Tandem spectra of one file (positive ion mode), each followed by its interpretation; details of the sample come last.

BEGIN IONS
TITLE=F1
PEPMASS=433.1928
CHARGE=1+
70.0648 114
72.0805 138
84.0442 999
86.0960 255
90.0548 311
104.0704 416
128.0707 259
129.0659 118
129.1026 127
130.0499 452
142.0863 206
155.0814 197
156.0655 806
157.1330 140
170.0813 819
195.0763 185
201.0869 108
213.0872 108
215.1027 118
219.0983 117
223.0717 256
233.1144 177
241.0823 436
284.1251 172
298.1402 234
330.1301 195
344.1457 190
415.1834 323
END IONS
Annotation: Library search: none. Tentative formulas, best first: C17H29N4O9+ 0.57. Top candidate: [M+H]+ of C17H28N4O9. Under C17H29N4O9+: fragments: 298.1402 C13H20N3O5+, 241.0823 C10H13N2O5+, 223.0717 C10H11N2O4+, 215.1027 C9H15N2O4+, 213.0872 C9H13N2O4+, 201.0869 C8H13N2O4+, 195.0763 C9H11N2O3+, 170.0813 C8H12NO3+, 157.1330 C8H17N2O+, 156.0655 C7H10NO3+, 155.0814 C7H11N2O2+, 142.0863 C7H12NO2+, 130.0499 C5H8NO3+, 129.1026 C6H13N2O+, 129.0659 C5H9N2O2+, 128.0707 C6H10NO2+, 104.0704 C4H10NO2+, 90.0548 C3H8NO2+, 86.0960 C5H12N+, 84.0442 C4H6NO+, 72.0805 C4H10N+, 70.0648 C4H8N+. Eluted at 1.8 min.

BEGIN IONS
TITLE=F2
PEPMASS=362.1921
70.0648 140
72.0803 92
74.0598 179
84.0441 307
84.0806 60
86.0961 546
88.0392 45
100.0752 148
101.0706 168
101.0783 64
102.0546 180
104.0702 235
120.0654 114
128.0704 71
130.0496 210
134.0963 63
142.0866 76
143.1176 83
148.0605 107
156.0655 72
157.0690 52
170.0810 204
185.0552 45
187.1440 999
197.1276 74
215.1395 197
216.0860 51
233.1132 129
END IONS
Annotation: Tentatively Thr-Ile-Glu, CCC(C)C(NC(=O)C(N)C(C)O)C(=O)NC(CCC(=O)O)C(=O)O or a related isomer (C15H27N3O7, [M+H]+). Eluted at 1.9 min.
Assigned peaks: 70.0648: C4H8N+ | 72.0803: C4H10N+ | 74.0598: C3H8NO+ | 84.0441: C4H6NO+ | 84.0806: C5H10N+ | 86.0961: C5H12N+ | 88.0392: C3H6NO2+ | 100.0752: C5H10NO+ | 101.0706: C4H9N2O+ | 102.0546: C4H8NO2+ | 104.0702: C4H10NO2+ | 120.0654: C4H10NO3+ | 128.0704: C6H10NO2+ | 130.0496: C5H8NO3+ | 134.0963: C9H12N+ | 142.0866: C7H12NO2+ | 143.1176: C7H15N2O+ | 148.0605: C5H10NO4+ | 156.0655: C7H10NO3+ | 170.0810: C8H12NO3+ | 185.0552: C7H9N2O4+ | 187.1440: C9H19N2O2+ | 197.1276: C10H17N2O2+ | 215.1395: C10H19N2O3+ | 216.0860: C9H14NO5+ | 233.1132: C9H17N2O5+
Ranked candidates for C15H27N3O7 [M+H]+: Thr-Ile-Glu, CCC(C)C(NC(=O)C(N)C(C)O)C(=O)NC(CCC(=O)O)C(=O)O (0.41) | something else (0.59)

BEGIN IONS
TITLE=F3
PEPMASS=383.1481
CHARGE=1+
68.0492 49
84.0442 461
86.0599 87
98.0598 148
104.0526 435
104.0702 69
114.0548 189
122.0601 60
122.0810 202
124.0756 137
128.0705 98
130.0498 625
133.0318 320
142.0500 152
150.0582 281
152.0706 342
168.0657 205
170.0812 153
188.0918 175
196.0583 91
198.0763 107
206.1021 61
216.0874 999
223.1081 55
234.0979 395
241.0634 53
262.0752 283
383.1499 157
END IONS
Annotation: C14H27N2O8S+; most likely C14H26N2O8S as [M+H]+. No structure assigned. Likely class: Carboxylic acids and derivatives. Eluted at 1.7 min.
Assigned peaks: 68.0492: C4H6N+ | 84.0442: C4H6NO+ | 86.0599: C4H8NO+ | 98.0598: C5H8NO+ | 104.0526: C4H10NS+ | 104.0702: C4H10NO2+ | 114.0548: C5H8NO2+ | 122.0601: C7H8NO+ | 122.0810: C4H12NO3+ | 124.0756: C7H10NO+ | 128.0705: C6H10NO2+ | 130.0498: C5H8NO3+ | 133.0318: C5H9O2S+ | 142.0500: C6H8NO3+ | 150.0582: C5H12NO2S+ | 152.0706: C8H10NO2+ | 168.0657: C8H10NO3+ | 170.0812: C8H12NO3+ | 188.0918: C8H14NO4+ | 198.0763: C9H12NO4+ | 206.1021: C8H16NO5+ | 223.1081: C11H15N2O3+ | 383.1499: C14H27N2O8S+ (precursor)
Ranked candidates for C14H26N2O8S [M+H]+: CSCCC(NC(=O)CCC(NCC(O)C(O)CO)C(=O)O)C(=O)O (in silico) (0.19) | something else (0.81)

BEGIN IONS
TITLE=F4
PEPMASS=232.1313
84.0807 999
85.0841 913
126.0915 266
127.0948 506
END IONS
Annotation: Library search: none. No confident formula. Fragments with one fitting formula: 126.0915 C7H12NO+, 84.0807 C5H10N+. Eluted at 1.7 min.

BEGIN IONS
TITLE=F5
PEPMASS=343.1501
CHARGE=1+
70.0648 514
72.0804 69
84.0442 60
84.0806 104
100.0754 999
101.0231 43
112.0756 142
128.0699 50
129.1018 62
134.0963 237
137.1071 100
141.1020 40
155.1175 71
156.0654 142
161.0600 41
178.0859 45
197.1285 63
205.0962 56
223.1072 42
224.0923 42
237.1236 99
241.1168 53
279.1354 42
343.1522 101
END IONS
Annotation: Best ion formula, uncertain: C15H23N2O7+. Eluted at 1.8 min.
Assigned peaks: 70.0648: C4H8N+ | 72.0804: C4H10N+ | 84.0442: C4H6NO+ | 84.0806: C5H10N+ | 100.0754: C5H10NO+ | 101.0231: C4H5O3+ | 112.0756: C6H10NO+ | 128.0699: C6H10NO2+ | 129.1018: C6H13N2O+ | 134.0963: C9H12N+ | 137.1071: C8H13N2+ | 141.1020: C7H13N2O+ | 155.1175: C8H15N2O+ | 156.0654: C7H10NO3+ | 161.0600: C10H9O2+ | 178.0859: C10H12NO2+ | 197.1285: C10H17N2O2+ | 205.0962: C11H13N2O2+ | 223.1072: C11H15N2O3+ | 224.0923: C11H14NO4+ | 237.1236: C12H17N2O3+ | 343.1522: C15H23N2O7+ (precursor)

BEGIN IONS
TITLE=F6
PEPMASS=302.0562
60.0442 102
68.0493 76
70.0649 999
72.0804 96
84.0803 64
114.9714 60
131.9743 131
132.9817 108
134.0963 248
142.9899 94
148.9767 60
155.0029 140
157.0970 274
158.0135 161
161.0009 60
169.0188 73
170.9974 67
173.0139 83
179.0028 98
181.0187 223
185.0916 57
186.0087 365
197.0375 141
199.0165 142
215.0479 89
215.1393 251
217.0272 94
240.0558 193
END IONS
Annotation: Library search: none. No confident formula. Fragments with one fitting formula: 84.0803 C5H10N+, 72.0804 C4H10N+, 70.0649 C4H8N+, 68.0493 C4H6N+, 60.0442 C2H6NO+. Eluted at 1.7 min.

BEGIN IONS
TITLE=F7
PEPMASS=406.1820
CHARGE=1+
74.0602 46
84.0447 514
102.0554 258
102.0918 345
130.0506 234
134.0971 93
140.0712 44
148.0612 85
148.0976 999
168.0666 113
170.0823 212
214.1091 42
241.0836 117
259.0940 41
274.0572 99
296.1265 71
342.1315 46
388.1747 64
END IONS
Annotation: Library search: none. No confident formula. Fragments with one fitting formula: 148.0612 C6H6N5+, 102.0918 C5H12NO+, 84.0447 C4H6NO+. Eluted at 1.8 min.

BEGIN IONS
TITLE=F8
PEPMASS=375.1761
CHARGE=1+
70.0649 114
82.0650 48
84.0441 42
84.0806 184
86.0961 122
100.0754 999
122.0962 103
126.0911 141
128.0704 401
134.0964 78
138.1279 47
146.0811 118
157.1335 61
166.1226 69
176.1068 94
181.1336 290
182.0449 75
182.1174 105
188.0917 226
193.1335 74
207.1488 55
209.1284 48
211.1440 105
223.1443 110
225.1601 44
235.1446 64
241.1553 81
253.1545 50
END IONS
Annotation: Best ion formula, uncertain: C16H27N2O8+. Eluted at 1.9 min.
Assigned peaks: 70.0649: C4H8N+ | 82.0650: C5H8N+ | 84.0441: C4H6NO+ | 84.0806: C5H10N+ | 86.0961: C5H12N+ | 100.0754: C5H10NO+ | 122.0962: C8H12N+ | 126.0911: C7H12NO+ | 128.0704: C6H10NO2+ | 134.0964: C9H12N+ | 138.1279: C9H16N+ | 146.0811: C6H12NO3+ | 157.1335: C8H17N2O+ | 166.1226: C10H16NO+ | 176.1068: C11H14NO+ | 181.1336: C10H17N2O+ | 182.0449: C8H8NO4+ | 182.1174: C10H16NO2+ | 188.0917: C8H14NO4+ | 193.1335: C11H17N2O+ | 207.1488: C12H19N2O+ | 209.1284: C11H17N2O2+ | 211.1440: C11H19N2O2+ | 223.1443: C12H19N2O2+ | 225.1601: C12H21N2O2+ | 235.1446: C13H19N2O2+ | 253.1545: C13H21N2O3+

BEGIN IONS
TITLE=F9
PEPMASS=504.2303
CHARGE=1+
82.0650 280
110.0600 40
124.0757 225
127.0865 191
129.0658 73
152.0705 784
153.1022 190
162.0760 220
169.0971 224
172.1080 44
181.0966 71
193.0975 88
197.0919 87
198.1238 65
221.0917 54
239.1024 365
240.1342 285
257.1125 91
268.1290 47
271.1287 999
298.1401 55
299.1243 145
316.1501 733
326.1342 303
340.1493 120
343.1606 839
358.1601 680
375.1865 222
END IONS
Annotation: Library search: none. Tentative formulas, best first: C20H34N5O10+ 0.26. Precursor loses C5H7NO3 to 375.1865. Fragments with one fitting formula: 169.0971 C8H13N2O2+, 162.0760 C6H12NO4+, 153.1022 C8H13N2O+, 152.0705 C8H10NO2+, 129.0658 C5H9N2O2+, 127.0865 C6H11N2O+, 124.0757 C7H10NO+, 82.0650 C5H8N+. Eluted at 1.8 min.

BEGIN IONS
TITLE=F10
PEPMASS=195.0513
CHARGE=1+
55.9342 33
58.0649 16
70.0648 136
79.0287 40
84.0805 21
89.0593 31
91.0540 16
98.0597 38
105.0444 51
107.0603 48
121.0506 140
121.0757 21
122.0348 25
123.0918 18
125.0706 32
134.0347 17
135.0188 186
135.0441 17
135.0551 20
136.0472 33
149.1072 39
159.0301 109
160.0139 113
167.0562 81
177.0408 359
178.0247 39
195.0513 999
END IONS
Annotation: [M+H]+ of C7H6N4O3; best candidate, uncertain: Nc1nc2[nH]cc(C(=O)O)c2c(=O)[nH]1. Eluted at 1.9 min.
Assigned peaks: 79.0287: C4H3N2+ | 105.0444: C6H5N2+ loss of CH2N2O3 | 107.0603: C6H7N2+ loss of CN2O3 | 121.0506: C5H5N4+ loss of C2H2O3 | 122.0348: C5H4N3O+ loss of C2H3NO2 | 134.0347: C6H4N3O+ loss of CH3NO2 | 167.0562: C6H7N4O2+ loss of CO | 177.0408: C7H5N4O2+ loss of H2O | 178.0247: C7H4N3O3+ loss of NH3 | 195.0513: C7H7N4O3+ (precursor)
Ranked candidates for C7H6N4O3 [M+H]+: Nc1nc2[nH]cc(C(=O)O)c2c(=O)[nH]1 (0.60) | Nc1nc2c(C(=O)O)c[nH]c2c(=O)[nH]1 (0.05) | something else (0.35)

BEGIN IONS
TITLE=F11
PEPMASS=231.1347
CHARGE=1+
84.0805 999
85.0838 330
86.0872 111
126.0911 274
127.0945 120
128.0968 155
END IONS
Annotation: Likely N,N'-Diacetyl-lysine, CC(=O)NCCCCC(NC(C)=O)C(=O)O (C10H18N2O4, [M+H]+). Eluted at 1.7 min.
Assigned peaks: 84.0805: C5H10N+ | 126.0911: C7H12NO+
Ranked candidates for C10H18N2O4 [M+H]+: N,N'-Diacetyl-lysine, CC(=O)NCCCCC(NC(C)=O)C(=O)O (0.75) | something else (0.25)

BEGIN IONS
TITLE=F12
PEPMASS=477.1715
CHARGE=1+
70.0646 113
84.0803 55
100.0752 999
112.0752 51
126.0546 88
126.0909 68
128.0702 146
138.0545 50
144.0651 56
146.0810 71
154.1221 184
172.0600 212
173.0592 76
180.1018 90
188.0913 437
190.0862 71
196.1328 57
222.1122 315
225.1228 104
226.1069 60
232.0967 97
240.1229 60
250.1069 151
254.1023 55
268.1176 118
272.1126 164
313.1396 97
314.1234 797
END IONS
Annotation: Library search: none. Tentative formulas, best first: C19H29N2O12+ 0.85. Under C19H29N2O12+: fragment formulas: 314.1234 C14H20NO7+, 313.1396 C14H21N2O6+, 272.1126 C12H18NO6+, 268.1176 C13H18NO5+, 254.1023 C12H16NO5+, 250.1069 C13H16NO4+, 240.1229 C12H18NO4+, 232.0967 C13H14NO3+, 226.1069 C11H16NO4+, 225.1228 C11H17N2O3+, 222.1122 C12H16NO3+, 196.1328 C11H18NO2+, 190.0862 C11H12NO2+, 188.0913 C8H14NO4+, 180.1018 C10H14NO2+, 173.0592 C11H9O2+, 172.0600 C7H10NO4+, 154.1221 C9H16NO+, 146.0810 C6H12NO3+, 144.0651 C6H10NO3+, 138.0545 C7H8NO2+, 128.0702 C6H10NO2+, 126.0909 C7H12NO+, 126.0546 C6H8NO2+, 112.0752 C6H10NO+, 100.0752 C5H10NO+, 84.0803 C5H10N+, 70.0646 C4H8N+. Eluted at 1.8 min.

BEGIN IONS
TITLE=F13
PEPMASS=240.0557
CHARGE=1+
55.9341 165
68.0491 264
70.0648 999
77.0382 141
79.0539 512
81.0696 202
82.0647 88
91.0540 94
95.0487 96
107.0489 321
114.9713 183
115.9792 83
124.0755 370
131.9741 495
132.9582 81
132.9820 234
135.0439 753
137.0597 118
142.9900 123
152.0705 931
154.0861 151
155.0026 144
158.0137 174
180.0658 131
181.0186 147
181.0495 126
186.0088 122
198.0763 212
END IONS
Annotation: Likely iron adduct ion: FeC9H16N2O2+. This scan alone may not settle the call. Eluted at 1.7 min.

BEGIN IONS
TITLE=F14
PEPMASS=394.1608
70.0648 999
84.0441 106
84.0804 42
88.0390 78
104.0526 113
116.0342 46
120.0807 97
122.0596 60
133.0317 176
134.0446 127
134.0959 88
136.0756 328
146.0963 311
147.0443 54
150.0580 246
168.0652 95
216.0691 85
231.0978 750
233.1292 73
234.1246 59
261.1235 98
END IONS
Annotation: Tentatively Tyr-Pro-Asp, NC(Cc1ccc(O)cc1)C(=O)N1CCCC1C(=O)NC(CC(=O)O)C(=O)O or a related isomer (C18H23N3O7, [M+H]+). Eluted at 1.8 min.
Assigned peaks: 70.0648: C4H8N+ | 84.0441: C4H6NO+ | 84.0804: C5H10N+ | 88.0390: C3H6NO2+ | 116.0342: C4H6NO3+ | 120.0807: C8H10N+ | 122.0596: C7H8NO+ | 134.0446: C4H8NO4+ | 134.0959: C9H12N+ | 136.0756: C8H10NO+ | 146.0963: C10H12N+ | 147.0443: C9H7O2+ | 168.0652: C8H10NO3+ | 231.0978: C9H15N2O5+ | 261.1235: C14H17N2O3+

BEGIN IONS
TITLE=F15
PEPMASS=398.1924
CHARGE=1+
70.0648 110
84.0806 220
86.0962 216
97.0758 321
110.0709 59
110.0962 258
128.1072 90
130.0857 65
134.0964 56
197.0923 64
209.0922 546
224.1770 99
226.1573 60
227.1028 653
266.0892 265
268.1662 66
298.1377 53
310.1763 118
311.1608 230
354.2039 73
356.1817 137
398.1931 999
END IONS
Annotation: C18H28N3O7+; most likely C18H27N3O7 as [M+H]+. No structure assigned. Eluted at 1.9 min.
Assigned peaks: 70.0648: C4H8N+ | 84.0806: C5H10N+ | 86.0962: C5H12N+ | 97.0758: C5H9N2+ | 110.0709: C5H8N3+ | 110.0962: C7H12N+ | 128.1072: C7H14NO+ | 130.0857: C6H12NO2+ | 134.0964: C9H12N+ | 197.0923: C9H13N2O3+ | 209.0922: C10H13N2O3+ | 227.1028: C10H15N2O4+ | 266.0892: C12H14N2O5+• | 268.1662: C15H24O4+• | 310.1763: C15H24N3O4+ loss of C3H4O3 | 356.1817: C16H26N3O6+ loss of C2H2O | 398.1931: C18H28N3O7+ (precursor)

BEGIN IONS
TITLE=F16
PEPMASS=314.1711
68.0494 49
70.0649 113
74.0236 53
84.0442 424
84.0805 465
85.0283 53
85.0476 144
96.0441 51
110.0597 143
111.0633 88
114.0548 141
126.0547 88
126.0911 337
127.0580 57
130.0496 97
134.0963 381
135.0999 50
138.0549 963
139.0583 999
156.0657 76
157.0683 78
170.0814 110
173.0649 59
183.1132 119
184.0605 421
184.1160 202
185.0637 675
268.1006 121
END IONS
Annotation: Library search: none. No confident formula. Fragments with one fitting formula: 170.0814 C8H12NO3+, 156.0657 C7H10NO3+, 138.0549 C7H8NO2+, 134.0963 C9H12N+, 130.0496 C5H8NO3+, 126.0911 C7H12NO+, 126.0547 C6H8NO2+, 114.0548 C5H8NO2+, 110.0597 C6H8NO+, 96.0441 C5H6NO+, 85.0283 C4H5O2+, 84.0805 C5H10N+, 84.0442 C4H6NO+, 74.0236 C2H4NO2+, 70.0649 C4H8N+. Eluted at 1.8 min.

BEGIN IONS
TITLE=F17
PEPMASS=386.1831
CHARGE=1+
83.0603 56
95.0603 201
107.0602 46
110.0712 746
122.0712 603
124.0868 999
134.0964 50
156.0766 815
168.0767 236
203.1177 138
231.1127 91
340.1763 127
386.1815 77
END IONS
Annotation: Best ion formula, uncertain: C19H24N5O4+. Eluted at 1.8 min.
Assigned peaks: 83.0603: C4H7N2+ | 95.0603: C5H7N2+ | 107.0602: C6H7N2+ | 110.0712: C5H8N3+ | 122.0712: C6H8N3+ | 124.0868: C6H10N3+ | 134.0964: C9H12N+ | 156.0766: C6H10N3O2+ | 168.0767: C7H10N3O2+ | 203.1177: C12H15N2O+ | 231.1127: C13H15N2O2+ | 340.1763: C18H22N5O2+ loss of CH2O2 | 386.1815: C19H24N5O4+ (precursor)

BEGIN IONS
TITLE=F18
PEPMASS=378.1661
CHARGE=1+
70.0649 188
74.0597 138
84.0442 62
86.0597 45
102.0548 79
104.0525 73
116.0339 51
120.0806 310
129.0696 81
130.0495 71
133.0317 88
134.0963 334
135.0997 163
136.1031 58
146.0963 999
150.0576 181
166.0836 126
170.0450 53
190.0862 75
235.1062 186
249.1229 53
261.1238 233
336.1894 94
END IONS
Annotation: Tentatively imidaprilat, CC(NC(CCc1ccccc1)C(=O)O)C(=O)N1C(=O)N(C)CC1C(=O)O or a related isomer (C18H23N3O6, [M+H]+). This scan alone may not settle the call. Eluted at 1.9 min.
Assigned peaks: 70.0649: C4H8N+ | 74.0597: C3H8NO+ | 84.0442: C4H6NO+ | 86.0597: C4H8NO+ | 102.0548: C4H8NO2+ | 116.0339: C4H6NO3+ | 120.0806: C8H10N+ | 129.0696: C10H9+ | 130.0495: C5H8NO3+ | 134.0963: C9H12N+ | 146.0963: C10H12N+ | 170.0450: C7H8NO4+ | 190.0862: C11H12NO2+ | 249.1229: C13H17N2O3+ | 261.1238: C14H17N2O3+
Ranked candidates for C18H23N3O6 [M+H]+: imidaprilat, CC(NC(CCc1ccccc1)C(=O)O)C(=O)N1C(=O)N(C)CC1C(=O)O (0.61) | something else (0.39)

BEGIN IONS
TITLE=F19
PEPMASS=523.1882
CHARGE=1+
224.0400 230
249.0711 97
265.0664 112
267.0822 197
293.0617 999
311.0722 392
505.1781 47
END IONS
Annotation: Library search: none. Tentative formulas, best first: C19H31N4O13+ 0.57. Top candidate: [M+H]+ of C19H30N4O13. Under C19H31N4O13+: main product ions: 505.1781 C19H29N4O12+, 311.0722 C9H15N2O10+, 293.0617 C9H13N2O9+, 267.0822 C8H15N2O8+, 265.0664 C8H13N2O8+, 249.0711 C8H13N2O7+, 224.0400 C6H10NO8+. Eluted at 1.7 min.

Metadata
Source: Amycolatopsis japonicum
Mass spectrometer: Orbitrap ID-X
Preparation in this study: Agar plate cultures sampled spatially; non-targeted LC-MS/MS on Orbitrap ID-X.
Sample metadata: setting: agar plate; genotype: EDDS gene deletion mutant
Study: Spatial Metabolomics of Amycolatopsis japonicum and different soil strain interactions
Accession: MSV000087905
